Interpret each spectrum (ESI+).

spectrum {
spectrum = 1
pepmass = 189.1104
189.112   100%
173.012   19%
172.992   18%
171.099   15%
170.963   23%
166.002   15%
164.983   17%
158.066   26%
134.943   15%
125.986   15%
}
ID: Ion formula probably C9H17O4+. This scan alone may not settle the call. Some main peaks are unassigned, so the spectrum may be mixed. RT 3.1 min.

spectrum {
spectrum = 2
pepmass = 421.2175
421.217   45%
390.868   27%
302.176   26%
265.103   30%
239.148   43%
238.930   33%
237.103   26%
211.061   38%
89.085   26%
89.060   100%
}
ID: Small ions: 89.060 C4H9O2+. No formula scored well. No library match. RT 3.1 min.

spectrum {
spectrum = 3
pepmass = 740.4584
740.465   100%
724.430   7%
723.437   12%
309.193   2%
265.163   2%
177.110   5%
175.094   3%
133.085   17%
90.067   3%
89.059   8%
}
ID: Ion formula probably C32H70NO17+. (p = 0.74). RT 3.2 min.
Peak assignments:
740.465 C32H70NO17+ (precursor)
724.430 C31H66NO17+ (CH4 lost)
723.437 C32H67O17+ (NH3 lost)
309.193 C14H29O7+
265.163 C12H25O6+
133.085 C6H13O3+
89.059 C4H9O2+

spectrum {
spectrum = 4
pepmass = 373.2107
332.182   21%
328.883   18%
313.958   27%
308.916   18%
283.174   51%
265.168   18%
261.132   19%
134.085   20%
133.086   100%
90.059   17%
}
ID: Ion formula probably C15H33O10+. This scan alone may not settle the call. (p = 0.74). RT 3.2 min.
Peak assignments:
283.174 C12H27O7+ (C3H6O3 lost)
265.168 C12H25O6+ (C3H8O4 lost)
261.132 C12H21O6+ (C3H12O4 lost)
133.086 C6H13O3+

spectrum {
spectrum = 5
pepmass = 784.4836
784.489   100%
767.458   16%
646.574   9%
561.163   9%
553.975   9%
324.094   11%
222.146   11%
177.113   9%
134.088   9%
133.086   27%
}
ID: Ion formula probably C34H74NO18+. This scan alone may not settle the call. RT 3.2 min.

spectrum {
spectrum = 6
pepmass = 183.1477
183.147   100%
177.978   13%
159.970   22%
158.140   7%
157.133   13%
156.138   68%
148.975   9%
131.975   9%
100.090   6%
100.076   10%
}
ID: Ion C10H19N2O+, likely [M+H]+ of C10H18N2O; structure open. This scan alone may not settle the call. (p = 0.88). RT 3.2 min.
Peak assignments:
157.133 C8H17N2O+ (C2H2 lost)
156.138 C9H18NO+ (HCN lost)
100.076 C5H10NO+ (C5H9N lost)

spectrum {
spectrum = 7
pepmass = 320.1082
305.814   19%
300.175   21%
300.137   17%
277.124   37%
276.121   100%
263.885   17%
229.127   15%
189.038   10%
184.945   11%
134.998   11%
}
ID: Ion formula probably C14H19NNaO6+. This scan alone may not settle the call. Some main peaks are unassigned, so the spectrum may be mixed. RT 3.3 min.

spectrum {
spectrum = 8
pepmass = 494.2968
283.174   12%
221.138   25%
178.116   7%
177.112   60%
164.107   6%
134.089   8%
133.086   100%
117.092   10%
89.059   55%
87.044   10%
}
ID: Small ions: 89.059 C4H9O2+, 87.044 C4H7O2+. No formula scored well. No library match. RT 3.5 min.

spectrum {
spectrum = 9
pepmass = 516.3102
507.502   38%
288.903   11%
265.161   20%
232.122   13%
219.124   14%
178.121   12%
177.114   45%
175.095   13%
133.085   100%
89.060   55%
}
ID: Small ions: 89.060 C4H9O2+. Candidate ion formulas, none certain: C26H47NO7P+, score 0.11. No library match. RT 3.5 min.

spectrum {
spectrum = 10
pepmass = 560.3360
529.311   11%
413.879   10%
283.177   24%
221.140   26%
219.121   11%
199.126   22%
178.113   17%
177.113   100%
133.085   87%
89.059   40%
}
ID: Small ions: 89.059 C4H9O2+. No formula scored well. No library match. RT 3.6 min.

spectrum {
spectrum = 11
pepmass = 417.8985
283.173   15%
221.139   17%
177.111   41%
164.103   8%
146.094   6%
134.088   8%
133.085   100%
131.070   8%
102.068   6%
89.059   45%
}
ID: Small ions: 89.059 C4H9O2+. No formula scored well. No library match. RT 3.6 min.

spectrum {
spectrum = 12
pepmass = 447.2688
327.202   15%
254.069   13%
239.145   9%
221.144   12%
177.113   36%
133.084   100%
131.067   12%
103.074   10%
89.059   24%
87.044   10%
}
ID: Small ions: 89.059 C4H9O2+, 87.044 C4H7O2+. No formula scored well. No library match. RT 3.7 min.

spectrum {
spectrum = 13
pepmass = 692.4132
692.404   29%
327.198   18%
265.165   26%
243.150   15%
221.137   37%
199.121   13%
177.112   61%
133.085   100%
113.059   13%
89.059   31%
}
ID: Small ions: 89.059 C4H9O2+. No formula scored well. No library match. RT 3.7 min.

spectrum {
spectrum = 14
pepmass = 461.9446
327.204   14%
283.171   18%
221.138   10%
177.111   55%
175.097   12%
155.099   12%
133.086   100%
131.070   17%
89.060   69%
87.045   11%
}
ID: Small ions: 89.060 C4H9O2+, 87.045 C4H7O2+. No formula scored well. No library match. RT 3.7 min.

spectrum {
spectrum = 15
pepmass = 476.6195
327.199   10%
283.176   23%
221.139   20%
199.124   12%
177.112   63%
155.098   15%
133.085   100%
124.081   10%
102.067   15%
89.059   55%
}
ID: Small ions: 89.059 C4H9O2+. No formula scored well. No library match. RT 3.8 min.

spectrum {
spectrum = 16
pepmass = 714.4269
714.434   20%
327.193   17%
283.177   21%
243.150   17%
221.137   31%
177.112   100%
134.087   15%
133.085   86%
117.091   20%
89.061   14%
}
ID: Small ions: 89.061 C4H9O2+. No formula scored well. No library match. RT 3.8 min.

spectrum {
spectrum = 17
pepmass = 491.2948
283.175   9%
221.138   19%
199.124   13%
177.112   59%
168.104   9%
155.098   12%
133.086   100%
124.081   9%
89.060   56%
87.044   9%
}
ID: Small ions: 89.060 C4H9O2+, 87.044 C4H7O2+. No formula scored well. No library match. RT 3.8 min.

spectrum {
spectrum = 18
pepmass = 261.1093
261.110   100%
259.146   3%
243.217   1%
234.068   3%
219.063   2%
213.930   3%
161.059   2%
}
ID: Ion formula probably C13H18NaO4+. This scan alone may not settle the call. RT 4.0 min.

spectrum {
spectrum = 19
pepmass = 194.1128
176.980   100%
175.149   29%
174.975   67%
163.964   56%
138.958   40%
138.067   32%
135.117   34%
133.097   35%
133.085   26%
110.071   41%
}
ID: Reads as inorganic or metal-containing ion. This scan alone may not settle the call. (p = 0.78). RT 4.2 min.

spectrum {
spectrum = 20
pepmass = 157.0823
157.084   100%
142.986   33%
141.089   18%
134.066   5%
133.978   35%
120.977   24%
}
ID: Ion formula probably C6H14NaO3+. This scan alone may not settle the call. RT 4.2 min.

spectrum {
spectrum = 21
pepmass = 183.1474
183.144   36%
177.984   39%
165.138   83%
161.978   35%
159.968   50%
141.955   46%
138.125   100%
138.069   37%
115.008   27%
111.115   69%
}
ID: Ion formula probably C10H19N2O+. This scan alone may not settle the call. Some main peaks are unassigned, so the spectrum may be mixed. RT 4.3 min.

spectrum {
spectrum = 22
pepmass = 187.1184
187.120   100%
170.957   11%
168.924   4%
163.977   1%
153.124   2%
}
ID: Ion formula C10H16N2Na+; adduct and structure open. Another ion of the same compound would help confirm this. RT 4.3 min.

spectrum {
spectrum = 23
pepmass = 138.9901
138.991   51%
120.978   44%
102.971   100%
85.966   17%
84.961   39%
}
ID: Reads as calcium adduct ion (CaCH7O5+). (p = 0.79). RT 4.3 min.

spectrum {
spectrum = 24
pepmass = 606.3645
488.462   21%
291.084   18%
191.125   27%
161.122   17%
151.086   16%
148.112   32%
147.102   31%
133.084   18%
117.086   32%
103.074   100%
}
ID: Ion formula probably C26H56NO14+. This spectrum alone may not be enough to confirm it. (p = 0.59). RT 4.4 min.
Peak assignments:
291.084 C15H15O6+
147.102 C7H15O3+
103.074 C5H11O2+

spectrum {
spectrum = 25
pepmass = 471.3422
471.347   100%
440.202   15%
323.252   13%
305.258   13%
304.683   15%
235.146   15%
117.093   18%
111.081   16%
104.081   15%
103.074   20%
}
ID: Ion formula probably C30H47O4+. This scan alone may not settle the call. RT 4.4 min.

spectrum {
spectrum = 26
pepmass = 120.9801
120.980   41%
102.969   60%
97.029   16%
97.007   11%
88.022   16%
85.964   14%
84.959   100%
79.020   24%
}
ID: Reads as inorganic or metal-containing ion. This scan alone may not settle the call. (p = 0.74). RT 4.5 min.

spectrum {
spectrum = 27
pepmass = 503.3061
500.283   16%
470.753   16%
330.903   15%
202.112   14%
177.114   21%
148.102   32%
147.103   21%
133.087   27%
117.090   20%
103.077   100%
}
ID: Likely undecaethylene glycol, OCCOCCOCCOCCOCCOCCOCCOCCOCCOCCOCCO (C22H46O12, [M+H]+). (p = 0.82). RT 4.5 min.
Structure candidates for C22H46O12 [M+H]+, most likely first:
undecaethylene glycol, OCCOCCOCCOCCOCCOCCOCCOCCOCCOCCOCCO: 0.82
none of these: 0.18
Peak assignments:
177.114 C8H17O4+
147.103 C7H15O3+
133.087 C6H13O3+
117.090 C6H13O2+
103.077 C5H11O2+

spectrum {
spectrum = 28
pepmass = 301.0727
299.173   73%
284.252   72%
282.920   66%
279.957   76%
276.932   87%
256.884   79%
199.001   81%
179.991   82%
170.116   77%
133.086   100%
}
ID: Ion formula probably C18H15NaOP+. Another ion of the same compound would help confirm this. RT 4.5 min.

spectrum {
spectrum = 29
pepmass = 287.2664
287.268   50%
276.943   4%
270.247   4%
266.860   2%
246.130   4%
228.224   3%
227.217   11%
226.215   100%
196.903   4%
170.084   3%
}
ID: Ion C16H35N2O2+, likely [M+H]+ of C16H34N2O2; structure open. This scan alone may not settle the call. (p = 0.82). RT 4.5 min.
Structure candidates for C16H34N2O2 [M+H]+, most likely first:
N-[2-(2-hydroxyethylamino)ethyl]dodecanamide, CCCCCCCCCCCC(=O)NCCNCCO: 0.32
none of these: 0.68
Peak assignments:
287.268 C16H35N2O2+ (precursor)
226.215 C14H28NO+ (C2H7NO lost)

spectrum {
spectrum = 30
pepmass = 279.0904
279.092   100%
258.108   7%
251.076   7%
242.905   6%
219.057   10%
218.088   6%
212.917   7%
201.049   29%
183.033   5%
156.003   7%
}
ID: Ion formula probably C18H16OP+. This scan alone may not settle the call. RT 4.5 min.

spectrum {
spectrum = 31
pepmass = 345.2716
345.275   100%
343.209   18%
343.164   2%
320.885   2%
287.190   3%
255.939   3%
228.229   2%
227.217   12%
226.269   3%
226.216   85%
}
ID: [M+H]+ of C18H36N2O4; a weak lead is CCCCCCCCCCCC(=O)NCCN(CCO)CC(=O)O or something close to it. Likely class: Carboxylic acids and derivatives. This scan alone may not settle the call. (p = 0.56). RT 4.6 min.
Structure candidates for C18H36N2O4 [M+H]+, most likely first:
CCCCCCCCCCCC(=O)NCCN(CCO)CC(=O)O: 0.56
none of these: 0.44
Peak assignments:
345.275 C18H37N2O4+ (precursor)
226.216 C14H28NO+ (C4H9NO3 lost)

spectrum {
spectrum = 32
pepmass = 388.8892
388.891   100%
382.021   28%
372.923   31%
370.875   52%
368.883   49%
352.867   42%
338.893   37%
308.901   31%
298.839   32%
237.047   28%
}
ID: Losses from the precursor: HF to 368.883, 2 H2O to 352.867. No formula scored well. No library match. RT 4.6 min.

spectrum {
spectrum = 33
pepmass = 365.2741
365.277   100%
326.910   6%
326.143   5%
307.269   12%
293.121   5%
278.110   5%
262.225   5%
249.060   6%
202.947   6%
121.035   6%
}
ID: Ion formula probably C19H38N2NaO3+. This scan alone may not settle the call. RT 4.6 min.

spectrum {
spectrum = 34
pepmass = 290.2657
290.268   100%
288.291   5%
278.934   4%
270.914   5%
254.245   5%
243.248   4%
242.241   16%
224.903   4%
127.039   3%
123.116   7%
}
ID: Ion formula C16H36NO3+; adduct and structure open. This scan alone may not settle the call. RT 4.7 min.

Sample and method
Species: Homo sapiens
Instrument: maXis
Preparation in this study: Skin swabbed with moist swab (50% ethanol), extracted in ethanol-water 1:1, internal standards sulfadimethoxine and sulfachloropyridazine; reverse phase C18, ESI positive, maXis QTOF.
Material: facial skin swab
Extract: ethanol-water 1:1
Clinical group: healthy
Method: C18 reverse phase, ESI positive, maXis
Study: Shiseido skin samples
